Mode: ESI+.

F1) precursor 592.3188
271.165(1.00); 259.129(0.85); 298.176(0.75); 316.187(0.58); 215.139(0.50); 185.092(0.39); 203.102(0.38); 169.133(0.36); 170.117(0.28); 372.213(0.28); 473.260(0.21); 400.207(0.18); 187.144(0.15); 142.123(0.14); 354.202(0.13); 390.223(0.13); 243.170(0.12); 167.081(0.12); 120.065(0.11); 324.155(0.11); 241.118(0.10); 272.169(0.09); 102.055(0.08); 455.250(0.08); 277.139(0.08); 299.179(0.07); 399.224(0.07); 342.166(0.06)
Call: Small ions: 120.065 C4H10NO3+, 102.055 C4H8NO2+. No formula scored well. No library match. Eluted at 115 s.

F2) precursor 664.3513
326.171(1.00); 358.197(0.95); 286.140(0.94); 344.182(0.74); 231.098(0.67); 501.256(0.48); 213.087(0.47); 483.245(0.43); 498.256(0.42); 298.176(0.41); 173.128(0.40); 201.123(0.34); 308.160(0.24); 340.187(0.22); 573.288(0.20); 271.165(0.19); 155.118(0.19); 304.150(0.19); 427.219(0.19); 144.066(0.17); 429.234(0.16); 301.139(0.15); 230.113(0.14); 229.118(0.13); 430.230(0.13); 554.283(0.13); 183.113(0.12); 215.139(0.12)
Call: Precursor loses C3H9NO2 to 573.288. Small ions: 144.066 C6H10NO3+. No formula scored well. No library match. Eluted at 183 s.

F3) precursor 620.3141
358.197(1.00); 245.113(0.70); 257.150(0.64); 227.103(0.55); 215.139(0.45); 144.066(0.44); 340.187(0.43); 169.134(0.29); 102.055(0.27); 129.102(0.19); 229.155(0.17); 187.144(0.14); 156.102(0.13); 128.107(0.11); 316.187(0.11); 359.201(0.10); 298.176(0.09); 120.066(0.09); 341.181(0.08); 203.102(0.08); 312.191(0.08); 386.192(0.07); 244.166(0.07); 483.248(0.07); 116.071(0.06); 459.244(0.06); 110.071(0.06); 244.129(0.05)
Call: Small ions: 156.102 C8H14NO2+, 144.066 C6H10NO3+, 120.066 C4H10NO3+, 116.071 C5H10NO2+, 102.055 C4H8NO2+. No formula scored well. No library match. Eluted at 141 s.

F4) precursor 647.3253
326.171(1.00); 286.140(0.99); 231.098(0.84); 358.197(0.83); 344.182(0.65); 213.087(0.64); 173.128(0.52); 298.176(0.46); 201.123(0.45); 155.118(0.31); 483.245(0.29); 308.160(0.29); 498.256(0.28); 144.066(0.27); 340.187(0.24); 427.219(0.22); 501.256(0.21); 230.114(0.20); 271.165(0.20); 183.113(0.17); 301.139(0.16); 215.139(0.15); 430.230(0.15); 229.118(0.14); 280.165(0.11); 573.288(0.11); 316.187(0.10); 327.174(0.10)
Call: Small ions: 144.066 C6H10NO3+. No formula scored well. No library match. Eluted at 181 s.

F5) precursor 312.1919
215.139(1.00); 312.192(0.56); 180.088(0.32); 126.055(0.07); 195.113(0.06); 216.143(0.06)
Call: Likely Pro-Pro-Val, CC(C)C(NC(=O)C1CCCN1C(=O)C1CCCN1)C(=O)O or a close isomer (C15H25N3O4, [M+H]+). Class: Polypeptides. Confidence 0.72. Eluted at 37 s.
Ranked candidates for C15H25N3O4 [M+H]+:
Pro-Pro-Val, CC(C)C(NC(=O)C1CCCN1C(=O)C1CCCN1)C(=O)O, p=72%
not listed, p=28%
Assigned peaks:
m/z 126.055 C6H8NO2+
m/z 195.113 C10H15N2O2+
m/z 215.139 C10H19N2O3+
m/z 312.192 C15H26N3O4+ (precursor)

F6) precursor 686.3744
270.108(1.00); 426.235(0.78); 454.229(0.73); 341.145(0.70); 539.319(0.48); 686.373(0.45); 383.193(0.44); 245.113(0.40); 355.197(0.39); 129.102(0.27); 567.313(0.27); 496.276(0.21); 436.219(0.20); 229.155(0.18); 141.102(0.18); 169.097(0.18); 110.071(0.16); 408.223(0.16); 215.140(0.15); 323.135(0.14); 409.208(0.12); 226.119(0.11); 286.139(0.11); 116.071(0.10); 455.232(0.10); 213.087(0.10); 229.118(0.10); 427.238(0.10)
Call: Small ions: 141.102 C7H13N2O+, 116.071 C5H10NO2+. No formula scored well. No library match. Eluted at 148 s.

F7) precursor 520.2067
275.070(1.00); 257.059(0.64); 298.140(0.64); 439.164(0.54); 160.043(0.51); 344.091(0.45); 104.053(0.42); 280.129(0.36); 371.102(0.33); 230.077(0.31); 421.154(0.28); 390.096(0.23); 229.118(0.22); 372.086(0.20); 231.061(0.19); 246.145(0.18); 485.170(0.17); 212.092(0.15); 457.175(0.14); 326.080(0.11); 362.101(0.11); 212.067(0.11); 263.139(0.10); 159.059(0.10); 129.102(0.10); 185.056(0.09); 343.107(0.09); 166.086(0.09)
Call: Precursor loses H2O + NH3 to 485.170. No formula scored well. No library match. Eluted at 167 s.

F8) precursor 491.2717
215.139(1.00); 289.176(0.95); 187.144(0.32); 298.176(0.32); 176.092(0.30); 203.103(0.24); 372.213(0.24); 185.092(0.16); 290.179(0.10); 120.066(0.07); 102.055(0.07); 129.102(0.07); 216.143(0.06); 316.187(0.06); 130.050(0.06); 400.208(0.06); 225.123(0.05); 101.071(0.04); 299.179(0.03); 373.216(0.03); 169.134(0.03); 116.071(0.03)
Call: Tentative composition C21H39N4O9+. Confidence 0.58. Eluted at 128 s.
Ranked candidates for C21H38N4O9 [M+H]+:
CCC(=O)NC(C(=O)NC(C(=O)NC(C(=O)NC(C(=O)O)C(C)O)C(C)CC)C(C)O)C(C)O (in silico), p=11%
not listed, p=89%
Assigned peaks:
m/z 101.071 C4H9N2O+
m/z 102.055 C4H8NO2+
m/z 120.066 C4H10NO3+
m/z 130.050 C5H8NO3+
m/z 176.092 C7H14NO4+
m/z 185.092 C8H13N2O3+
m/z 187.144 C9H19N2O2+
m/z 203.103 C8H15N2O4+
m/z 215.139 C10H19N2O3+
m/z 225.123 C11H17N2O3+
m/z 289.176 C13H25N2O5+
m/z 298.176 C14H24N3O4+
m/z 316.187 C14H26N3O5+
m/z 372.213 C17H30N3O6+
m/z 400.208 C18H30N3O7+

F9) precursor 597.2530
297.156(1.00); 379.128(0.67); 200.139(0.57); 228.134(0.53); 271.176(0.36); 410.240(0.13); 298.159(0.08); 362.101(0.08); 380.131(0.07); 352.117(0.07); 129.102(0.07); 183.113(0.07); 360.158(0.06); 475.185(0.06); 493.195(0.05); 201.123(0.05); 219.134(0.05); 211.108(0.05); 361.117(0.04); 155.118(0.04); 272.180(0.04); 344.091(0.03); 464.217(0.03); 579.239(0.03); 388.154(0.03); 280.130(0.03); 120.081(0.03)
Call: Tentative composition C28H38N4NaO9+. This ion alone may not settle the call. Confidence 0.63. Eluted at 147 s.
Assigned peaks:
m/z 155.118 C8H15N2O+
m/z 183.113 C9H15N2O2+
m/z 200.139 C9H18N3O2+
m/z 201.123 C9H17N2O3+
m/z 211.108 C10H15N2O3+
m/z 219.134 C9H19N2O4+
m/z 228.134 C10H18N3O3+
m/z 271.176 C12H23N4O3+
m/z 361.117 C19H18N2NaO4+
m/z 362.101 C19H17NNaO5+

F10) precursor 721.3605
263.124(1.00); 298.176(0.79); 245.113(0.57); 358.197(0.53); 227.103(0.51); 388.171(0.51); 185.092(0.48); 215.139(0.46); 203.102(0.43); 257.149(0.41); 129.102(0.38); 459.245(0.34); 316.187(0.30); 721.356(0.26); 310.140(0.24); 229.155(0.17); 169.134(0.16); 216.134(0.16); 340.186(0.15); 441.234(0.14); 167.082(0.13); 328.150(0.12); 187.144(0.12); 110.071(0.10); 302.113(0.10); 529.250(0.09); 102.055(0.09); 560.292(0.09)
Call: Small ions: 167.082 C8H11N2O2+, 110.071 C5H8N3+, 102.055 C4H8NO2+. Ranked ion formulas (unconfirmed): C42H49N4O7+ 0.10. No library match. Eluted at 134 s.

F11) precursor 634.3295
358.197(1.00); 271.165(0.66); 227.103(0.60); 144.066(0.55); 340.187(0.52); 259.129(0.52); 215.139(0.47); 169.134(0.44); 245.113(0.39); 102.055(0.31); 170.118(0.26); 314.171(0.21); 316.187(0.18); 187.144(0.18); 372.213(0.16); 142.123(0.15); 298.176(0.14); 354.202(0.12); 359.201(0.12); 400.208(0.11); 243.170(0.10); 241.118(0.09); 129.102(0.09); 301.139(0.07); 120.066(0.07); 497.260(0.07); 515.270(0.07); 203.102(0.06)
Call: Tentative composition C27H48N5O12+. This scan alone may not settle the call. Confidence 0.73. Eluted at 167 s.
Ranked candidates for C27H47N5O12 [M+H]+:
O=C(O)CCCCN(O)C(=O)CCC(=O)NCCCCCN(O)C(=O)CCC(=O)NCCCCCN(O)C(=O)CCC(=O)O (in silico), p=11%
not listed, p=89%
Assigned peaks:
m/z 102.055 C4H8NO2+
m/z 120.066 C4H10NO3+
m/z 142.123 C8H16NO+
m/z 144.066 C6H10NO3+
m/z 169.134 C9H17N2O+
m/z 170.118 C9H16NO2+
m/z 187.144 C9H19N2O2+
m/z 203.102 C8H15N2O4+
m/z 215.139 C10H19N2O3+
m/z 227.103 C10H15N2O4+
m/z 241.118 C11H17N2O4+
m/z 243.170 C12H23N2O3+
m/z 245.113 C10H17N2O5+
m/z 259.129 C11H19N2O5+
m/z 271.165 C13H23N2O4+
m/z 298.176 C14H24N3O4+
m/z 301.139 C13H21N2O6+
m/z 314.171 C14H24N3O5+
m/z 316.187 C14H26N3O5+
m/z 340.187 C16H26N3O5+
m/z 354.202 C17H28N3O5+
m/z 358.197 C16H28N3O6+
m/z 372.213 C17H30N3O6+
m/z 400.208 C18H30N3O7+
m/z 515.270 C23H39N4O9+

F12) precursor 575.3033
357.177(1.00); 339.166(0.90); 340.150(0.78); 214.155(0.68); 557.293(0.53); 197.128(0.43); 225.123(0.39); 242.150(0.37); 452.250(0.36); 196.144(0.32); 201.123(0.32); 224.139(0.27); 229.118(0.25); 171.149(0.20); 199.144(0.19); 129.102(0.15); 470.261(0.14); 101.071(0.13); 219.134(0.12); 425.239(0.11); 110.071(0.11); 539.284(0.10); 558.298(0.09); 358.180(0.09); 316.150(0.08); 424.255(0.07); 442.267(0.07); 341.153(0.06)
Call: Tentative composition C24H43N6O10+. Confidence 0.81. Eluted at 146 s.
Assigned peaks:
m/z 101.071 C4H9N2O+
m/z 110.071 C5H8N3+
m/z 171.149 C9H19N2O+
m/z 196.144 C10H18N3O+
m/z 197.128 C10H17N2O2+
m/z 199.144 C10H19N2O2+
m/z 201.123 C9H17N2O3+
m/z 214.155 C10H20N3O2+
m/z 219.134 C9H19N2O4+
m/z 224.139 C11H18N3O2+
m/z 225.123 C11H17N2O3+
m/z 229.118 C10H17N2O4+
m/z 242.150 C11H20N3O3+
m/z 316.150 C13H22N3O6+
m/z 340.150 C15H22N3O6+
m/z 470.261 C21H36N5O7+
m/z 539.284 C24H39N6O8+
m/z 557.293 C24H41N6O9+

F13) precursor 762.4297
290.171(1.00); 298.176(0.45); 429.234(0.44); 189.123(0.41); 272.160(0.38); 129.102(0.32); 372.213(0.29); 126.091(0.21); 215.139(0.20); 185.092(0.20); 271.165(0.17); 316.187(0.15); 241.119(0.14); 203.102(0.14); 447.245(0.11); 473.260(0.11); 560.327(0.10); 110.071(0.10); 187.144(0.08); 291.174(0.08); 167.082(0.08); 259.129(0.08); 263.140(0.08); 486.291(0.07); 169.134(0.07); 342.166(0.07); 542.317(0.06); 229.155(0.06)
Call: Small ions: 167.082 C8H11N2O2+, 126.091 C7H12NO+. No formula scored well. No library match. Eluted at 146 s.

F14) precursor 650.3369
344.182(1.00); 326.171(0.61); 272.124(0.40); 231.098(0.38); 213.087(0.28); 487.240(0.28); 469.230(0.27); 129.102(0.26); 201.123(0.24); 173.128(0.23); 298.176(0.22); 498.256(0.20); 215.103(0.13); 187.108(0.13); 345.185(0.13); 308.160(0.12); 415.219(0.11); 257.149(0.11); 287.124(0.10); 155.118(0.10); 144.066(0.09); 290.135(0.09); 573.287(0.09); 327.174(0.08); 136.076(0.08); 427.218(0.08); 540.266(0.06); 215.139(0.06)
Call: Small ions: 155.118 C8H15N2O+, 144.066 C6H10NO3+. No formula scored well. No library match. Eluted at 155 s.

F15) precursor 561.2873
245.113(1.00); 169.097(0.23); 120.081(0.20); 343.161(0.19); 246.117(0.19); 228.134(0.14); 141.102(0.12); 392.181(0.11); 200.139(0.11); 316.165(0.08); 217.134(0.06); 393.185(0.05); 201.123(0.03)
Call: C23H41N6O10+; most likely C23H40N6O10 as [M+H]+. No structure assigned. This scan alone may not settle the call. Confidence 0.87. Eluted at 141 s.
Assigned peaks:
m/z 120.081 C8H10N+
m/z 141.102 C7H13N2O+
m/z 169.097 C8H13N2O2+
m/z 200.139 C9H18N3O2+
m/z 217.134 C13H17N2O+
m/z 228.134 C10H18N3O3+

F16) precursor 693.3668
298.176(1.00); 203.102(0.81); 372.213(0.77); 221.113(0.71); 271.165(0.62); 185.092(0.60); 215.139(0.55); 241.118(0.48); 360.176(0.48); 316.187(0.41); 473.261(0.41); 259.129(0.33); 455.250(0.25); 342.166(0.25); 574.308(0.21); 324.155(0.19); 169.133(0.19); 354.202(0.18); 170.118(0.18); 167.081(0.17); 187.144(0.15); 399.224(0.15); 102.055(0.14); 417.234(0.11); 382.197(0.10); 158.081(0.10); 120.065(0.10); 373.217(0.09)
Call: Small ions: 120.065 C4H10NO3+, 102.055 C4H8NO2+. No formula scored well. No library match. Eluted at 117 s.

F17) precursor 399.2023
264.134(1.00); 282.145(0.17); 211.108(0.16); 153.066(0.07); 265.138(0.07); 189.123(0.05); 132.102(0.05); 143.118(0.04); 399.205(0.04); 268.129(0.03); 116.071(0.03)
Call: Tentative composition C21H27N4O4+. Confidence 0.65. Eluted at 182 s.
Assigned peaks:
m/z 132.102 C6H14NO2+
m/z 143.118 C7H15N2O+
m/z 153.066 C7H9N2O2+
m/z 189.123 C8H17N2O3+
m/z 211.108 C10H15N2O3+
m/z 264.134 C13H18N3O3+
m/z 282.145 C13H20N3O4+
m/z 399.205 C21H27N4O4+ (precursor)

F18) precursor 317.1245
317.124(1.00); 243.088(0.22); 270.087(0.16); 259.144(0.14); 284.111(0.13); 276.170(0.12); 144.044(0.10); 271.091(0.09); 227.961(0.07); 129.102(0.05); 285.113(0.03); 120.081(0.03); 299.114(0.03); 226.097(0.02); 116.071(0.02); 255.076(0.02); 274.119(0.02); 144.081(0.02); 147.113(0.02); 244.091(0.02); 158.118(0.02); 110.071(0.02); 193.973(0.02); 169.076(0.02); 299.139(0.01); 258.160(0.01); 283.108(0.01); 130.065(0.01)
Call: Precursor loses H2O to 299.114. Small ions: 147.113 C6H15N2O2+, 144.081 C10H10N+, 130.065 C9H8N+, 120.081 C8H10N+, 116.071 C5H10NO2+, 110.071 C5H8N3+. No formula scored well. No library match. Eluted at 145 s.

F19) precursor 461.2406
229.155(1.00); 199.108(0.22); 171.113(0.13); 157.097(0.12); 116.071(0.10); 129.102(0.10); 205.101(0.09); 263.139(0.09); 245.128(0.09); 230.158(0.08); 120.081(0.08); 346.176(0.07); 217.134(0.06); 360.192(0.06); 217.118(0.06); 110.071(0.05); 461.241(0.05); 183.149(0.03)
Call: C23H33N4O6+; most likely C23H32N4O6 as [M+H]+. No structure assigned. Class: Polypeptides. This scan alone may not settle the call. Confidence 0.92. Eluted at 152 s.
Assigned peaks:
m/z 110.071 C5H8N3+
m/z 116.071 C5H10NO2+
m/z 120.081 C8H10N+
m/z 157.097 C7H13N2O2+
m/z 171.113 C8H15N2O2+
m/z 199.108 C9H15N2O3+
m/z 205.101 C16H13+
m/z 217.118 C9H17N2O4+
m/z 217.134 C13H17N2O+
m/z 229.155 C11H21N2O3+
m/z 245.128 C14H17N2O2+
m/z 263.139 C14H19N2O3+
m/z 346.176 C18H24N3O4+
m/z 360.192 C19H26N3O4+
m/z 461.241 C23H33N4O6+ (precursor)

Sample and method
Source: Streptomyces sp.
Instrument: Q Exactive
Preparation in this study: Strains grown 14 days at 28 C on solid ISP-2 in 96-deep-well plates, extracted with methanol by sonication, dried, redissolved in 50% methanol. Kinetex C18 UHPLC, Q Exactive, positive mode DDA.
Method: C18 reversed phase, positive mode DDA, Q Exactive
Material: culture extract
Extract: methanol
Medium: ISP-2 agar
Time: 14 days
Study: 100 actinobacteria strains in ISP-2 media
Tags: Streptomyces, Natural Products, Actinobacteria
